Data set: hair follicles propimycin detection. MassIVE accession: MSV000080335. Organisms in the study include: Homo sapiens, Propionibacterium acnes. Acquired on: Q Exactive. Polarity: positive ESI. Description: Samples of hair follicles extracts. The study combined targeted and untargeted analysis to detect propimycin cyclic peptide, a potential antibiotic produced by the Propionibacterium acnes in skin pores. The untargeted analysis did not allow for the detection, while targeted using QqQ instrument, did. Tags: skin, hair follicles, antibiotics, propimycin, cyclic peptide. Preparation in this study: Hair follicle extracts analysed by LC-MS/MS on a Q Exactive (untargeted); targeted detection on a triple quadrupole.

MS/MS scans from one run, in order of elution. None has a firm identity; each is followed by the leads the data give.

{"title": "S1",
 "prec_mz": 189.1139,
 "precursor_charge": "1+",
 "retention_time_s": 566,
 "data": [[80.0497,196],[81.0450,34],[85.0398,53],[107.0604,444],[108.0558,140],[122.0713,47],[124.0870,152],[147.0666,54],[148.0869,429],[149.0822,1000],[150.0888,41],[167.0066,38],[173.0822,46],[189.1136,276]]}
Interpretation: Ion formula probably C10H13N4+.

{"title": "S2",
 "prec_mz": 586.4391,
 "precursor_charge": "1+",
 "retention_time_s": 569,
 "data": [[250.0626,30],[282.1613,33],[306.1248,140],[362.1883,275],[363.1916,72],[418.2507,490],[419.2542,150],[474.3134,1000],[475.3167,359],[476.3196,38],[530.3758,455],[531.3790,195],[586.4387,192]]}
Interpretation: Precursor loses C4H8 to 530.3758. Likely formula C36H60NO3P ([M+H]+, ion C36H61NO3P+).
Ranked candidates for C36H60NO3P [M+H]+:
0.11 CCCCN(CCCC)P(=O)(Oc1ccc(C(C)(C)C)cc1C(C)(C)C)Oc1ccc(C(C)(C)C)cc1C(C)(C)C (in silico)
0.03 CC(C)(C)c1cc(C(C)(C)C)c(OP(N)(=O)Oc2c(C(C)(C)C)cc(C(C)(C)C)cc2C(C)(C)C)c(C(C)(C)C)c1 (in silico)
0.86 other

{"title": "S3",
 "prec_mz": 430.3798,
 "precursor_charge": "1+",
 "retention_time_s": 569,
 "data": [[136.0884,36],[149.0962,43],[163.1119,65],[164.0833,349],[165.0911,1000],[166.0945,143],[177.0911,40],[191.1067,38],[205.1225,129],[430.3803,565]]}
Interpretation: Fragments with one fitting formula: 163.1119 C11H15O+. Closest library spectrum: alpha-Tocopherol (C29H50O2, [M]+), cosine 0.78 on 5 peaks; too weak to name it.

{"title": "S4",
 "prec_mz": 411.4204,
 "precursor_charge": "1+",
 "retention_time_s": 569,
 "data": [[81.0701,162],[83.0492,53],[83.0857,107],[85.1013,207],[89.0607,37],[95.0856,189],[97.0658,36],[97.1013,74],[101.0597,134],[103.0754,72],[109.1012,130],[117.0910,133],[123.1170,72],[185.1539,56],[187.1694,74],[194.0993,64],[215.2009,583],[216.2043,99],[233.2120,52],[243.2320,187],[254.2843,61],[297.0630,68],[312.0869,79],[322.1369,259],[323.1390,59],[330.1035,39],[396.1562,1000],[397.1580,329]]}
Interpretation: Ion formula probably C27H55O2+.
Ranked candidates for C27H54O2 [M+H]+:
0.06 tetradecyl 11-methyldodecanoate, CCCCCCCCCCCCCCOC(=O)CCCCCCCCCC(C)C
0.05 12-methyltridecyl 11-methyldodecanoate, CC(C)CCCCCCCCCCCOC(=O)CCCCCCCCCC(C)C
0.89 other

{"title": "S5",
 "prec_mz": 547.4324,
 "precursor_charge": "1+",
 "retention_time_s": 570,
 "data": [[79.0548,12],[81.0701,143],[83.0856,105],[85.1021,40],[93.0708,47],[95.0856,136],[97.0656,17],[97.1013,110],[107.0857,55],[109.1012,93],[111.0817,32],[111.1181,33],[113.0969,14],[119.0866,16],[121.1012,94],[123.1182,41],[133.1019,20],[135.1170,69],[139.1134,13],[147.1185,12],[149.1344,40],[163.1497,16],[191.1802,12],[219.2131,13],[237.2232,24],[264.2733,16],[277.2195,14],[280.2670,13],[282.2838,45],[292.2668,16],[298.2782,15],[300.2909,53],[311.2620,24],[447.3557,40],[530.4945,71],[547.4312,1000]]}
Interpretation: Ion formula probably C32H60NaO5+.

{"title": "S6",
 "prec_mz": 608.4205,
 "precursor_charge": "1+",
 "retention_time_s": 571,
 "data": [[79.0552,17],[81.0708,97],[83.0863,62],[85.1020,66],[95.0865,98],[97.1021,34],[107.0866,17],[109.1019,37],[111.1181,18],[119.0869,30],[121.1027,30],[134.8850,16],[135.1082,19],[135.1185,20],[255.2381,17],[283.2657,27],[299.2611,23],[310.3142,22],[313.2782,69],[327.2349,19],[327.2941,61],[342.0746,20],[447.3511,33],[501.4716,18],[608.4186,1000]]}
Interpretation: Likely formula C36H60NO3P ([M+Na]+, ion C36H60NNaO3P+). This ion alone may not settle the call.

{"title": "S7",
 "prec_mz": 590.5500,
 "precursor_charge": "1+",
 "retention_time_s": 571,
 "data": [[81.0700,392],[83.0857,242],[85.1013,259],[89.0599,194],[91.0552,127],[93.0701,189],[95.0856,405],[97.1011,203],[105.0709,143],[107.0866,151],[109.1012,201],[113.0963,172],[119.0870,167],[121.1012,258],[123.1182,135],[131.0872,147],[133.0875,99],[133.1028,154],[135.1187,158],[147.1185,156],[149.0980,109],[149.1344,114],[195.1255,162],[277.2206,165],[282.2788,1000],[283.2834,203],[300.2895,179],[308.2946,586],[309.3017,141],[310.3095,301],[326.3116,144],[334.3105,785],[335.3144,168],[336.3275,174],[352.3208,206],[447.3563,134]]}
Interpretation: Ion formula probably C38H72NO3+. This scan alone may not settle the call.

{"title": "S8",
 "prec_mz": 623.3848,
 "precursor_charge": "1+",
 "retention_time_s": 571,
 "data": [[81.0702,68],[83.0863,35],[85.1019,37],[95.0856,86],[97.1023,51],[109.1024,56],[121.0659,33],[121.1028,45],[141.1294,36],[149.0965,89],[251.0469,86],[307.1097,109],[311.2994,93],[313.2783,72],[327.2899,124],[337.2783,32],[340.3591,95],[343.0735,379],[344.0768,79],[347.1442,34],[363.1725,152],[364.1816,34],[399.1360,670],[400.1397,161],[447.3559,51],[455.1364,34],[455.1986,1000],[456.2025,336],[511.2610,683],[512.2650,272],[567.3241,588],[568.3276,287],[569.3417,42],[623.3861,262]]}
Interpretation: Precursor loses C4H8 to 567.3241. Fragments with one fitting formula: 149.0965 C10H13O+, 95.0856 C7H11+, 81.0702 C6H9+. Ranked ion formulas (unconfirmed): C40H51N2O4+ (78% of fragment height).

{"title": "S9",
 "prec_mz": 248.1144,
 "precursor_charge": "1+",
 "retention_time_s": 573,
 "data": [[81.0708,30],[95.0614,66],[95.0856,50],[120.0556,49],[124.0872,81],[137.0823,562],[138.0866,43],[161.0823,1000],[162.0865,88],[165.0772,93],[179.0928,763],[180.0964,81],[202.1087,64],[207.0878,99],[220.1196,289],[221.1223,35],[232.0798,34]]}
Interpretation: Precursor loses CO to 220.1196. Ion formula probably C11H14N5O2+.

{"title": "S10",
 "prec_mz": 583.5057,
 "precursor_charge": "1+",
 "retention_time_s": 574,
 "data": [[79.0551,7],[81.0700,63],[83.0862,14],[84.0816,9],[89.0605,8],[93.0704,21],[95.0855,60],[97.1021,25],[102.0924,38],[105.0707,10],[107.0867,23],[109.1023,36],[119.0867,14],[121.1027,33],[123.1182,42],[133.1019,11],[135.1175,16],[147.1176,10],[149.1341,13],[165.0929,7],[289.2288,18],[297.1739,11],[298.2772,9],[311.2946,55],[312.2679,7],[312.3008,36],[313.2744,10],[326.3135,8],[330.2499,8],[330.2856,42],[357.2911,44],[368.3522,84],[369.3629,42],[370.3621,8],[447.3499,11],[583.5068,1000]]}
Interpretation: Fragments with one fitting formula: 147.1176 C11H15+, 133.1019 C10H13+, 105.0707 C8H9+, 95.0855 C7H11+, 93.0704 C7H9+, 84.0816 C5H10N+, 83.0862 C6H11+, 81.0700 C6H9+. Ranked ion formulas (unconfirmed): C34H67N2O5+ (47% of fragment height).

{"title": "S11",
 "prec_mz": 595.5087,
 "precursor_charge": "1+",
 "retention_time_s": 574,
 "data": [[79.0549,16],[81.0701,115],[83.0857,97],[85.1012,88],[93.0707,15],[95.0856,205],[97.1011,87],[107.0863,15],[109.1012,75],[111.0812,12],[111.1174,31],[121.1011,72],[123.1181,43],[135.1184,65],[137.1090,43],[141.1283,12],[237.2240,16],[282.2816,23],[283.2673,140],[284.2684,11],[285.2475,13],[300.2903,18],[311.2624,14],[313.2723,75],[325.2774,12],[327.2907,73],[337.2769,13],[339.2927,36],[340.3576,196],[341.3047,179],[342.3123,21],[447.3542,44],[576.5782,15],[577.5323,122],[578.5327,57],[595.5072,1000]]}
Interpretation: Fragments with one fitting formula: 111.1174 C8H15+, 109.1012 C8H13+, 97.1011 C7H13+, 95.0856 C7H11+, 85.1012 C6H13+, 83.0857 C6H11+, 81.0701 C6H9+, 79.0549 C6H7+.

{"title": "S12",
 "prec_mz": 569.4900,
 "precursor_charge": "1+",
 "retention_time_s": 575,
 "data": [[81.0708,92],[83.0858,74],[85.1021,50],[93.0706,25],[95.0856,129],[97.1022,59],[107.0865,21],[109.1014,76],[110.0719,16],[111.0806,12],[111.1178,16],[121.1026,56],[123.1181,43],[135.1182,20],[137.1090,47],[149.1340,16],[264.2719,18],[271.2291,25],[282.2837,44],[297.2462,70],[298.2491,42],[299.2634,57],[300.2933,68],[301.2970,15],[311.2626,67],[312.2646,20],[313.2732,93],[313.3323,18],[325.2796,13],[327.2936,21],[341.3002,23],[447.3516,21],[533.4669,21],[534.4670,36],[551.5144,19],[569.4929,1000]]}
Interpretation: Fragments with one fitting formula: 111.0806 C7H11O+, 109.1014 C8H13+, 95.0856 C7H11+, 93.0706 C7H9+, 85.1021 C6H13+, 83.0858 C6H11+, 81.0708 C6H9+.

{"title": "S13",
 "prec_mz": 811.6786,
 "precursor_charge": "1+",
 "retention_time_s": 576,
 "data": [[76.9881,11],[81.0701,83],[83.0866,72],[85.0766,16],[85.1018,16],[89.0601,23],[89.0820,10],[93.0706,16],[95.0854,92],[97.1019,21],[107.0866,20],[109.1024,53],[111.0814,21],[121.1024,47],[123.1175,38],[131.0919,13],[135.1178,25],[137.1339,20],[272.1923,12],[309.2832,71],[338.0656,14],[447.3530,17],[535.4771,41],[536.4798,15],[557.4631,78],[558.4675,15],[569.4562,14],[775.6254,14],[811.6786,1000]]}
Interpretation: Ion formula probably C52H91O6+. This scan alone may not settle the call.

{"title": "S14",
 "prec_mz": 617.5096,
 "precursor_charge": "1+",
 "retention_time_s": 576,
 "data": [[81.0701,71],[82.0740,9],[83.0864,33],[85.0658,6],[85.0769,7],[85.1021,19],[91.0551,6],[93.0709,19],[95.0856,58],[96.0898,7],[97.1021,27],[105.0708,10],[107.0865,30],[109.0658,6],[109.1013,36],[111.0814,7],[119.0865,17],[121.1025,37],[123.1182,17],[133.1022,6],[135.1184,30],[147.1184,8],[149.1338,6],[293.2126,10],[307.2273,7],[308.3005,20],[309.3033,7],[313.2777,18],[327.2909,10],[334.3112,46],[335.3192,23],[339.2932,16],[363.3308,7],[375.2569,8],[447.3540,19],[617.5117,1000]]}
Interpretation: Ion formula probably C37H70NaO5+.

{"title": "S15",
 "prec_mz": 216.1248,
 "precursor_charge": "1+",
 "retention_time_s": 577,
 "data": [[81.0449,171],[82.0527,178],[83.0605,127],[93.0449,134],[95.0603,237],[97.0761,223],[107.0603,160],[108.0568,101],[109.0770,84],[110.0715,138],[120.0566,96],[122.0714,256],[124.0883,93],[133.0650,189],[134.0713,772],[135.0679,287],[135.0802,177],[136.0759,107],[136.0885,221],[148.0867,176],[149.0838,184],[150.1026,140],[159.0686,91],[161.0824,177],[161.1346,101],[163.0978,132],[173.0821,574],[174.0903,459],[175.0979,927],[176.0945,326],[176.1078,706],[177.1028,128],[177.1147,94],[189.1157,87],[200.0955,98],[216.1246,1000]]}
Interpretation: Ion formula probably C11H14N5+. The call may need more than this one scan.

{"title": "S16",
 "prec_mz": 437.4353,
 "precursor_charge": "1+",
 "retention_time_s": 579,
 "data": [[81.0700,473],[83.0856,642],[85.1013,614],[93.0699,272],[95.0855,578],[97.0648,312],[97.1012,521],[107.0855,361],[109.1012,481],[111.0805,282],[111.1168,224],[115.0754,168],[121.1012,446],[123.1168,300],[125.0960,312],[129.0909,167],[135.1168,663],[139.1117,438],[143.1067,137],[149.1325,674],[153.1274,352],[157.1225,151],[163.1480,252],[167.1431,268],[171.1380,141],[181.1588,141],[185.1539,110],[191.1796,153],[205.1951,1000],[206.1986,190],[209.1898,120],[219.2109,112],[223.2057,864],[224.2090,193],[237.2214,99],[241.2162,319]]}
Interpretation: Fragments with one fitting formula: 109.1012 C8H13+, 107.0855 C8H11+, 97.1012 C7H13+, 95.0855 C7H11+, 93.0699 C7H9+, 85.1013 C6H13+, 83.0856 C6H11+, 81.0700 C6H9+. Ranked ion formulas (unconfirmed): C29H57O2+ (100% of fragment height).
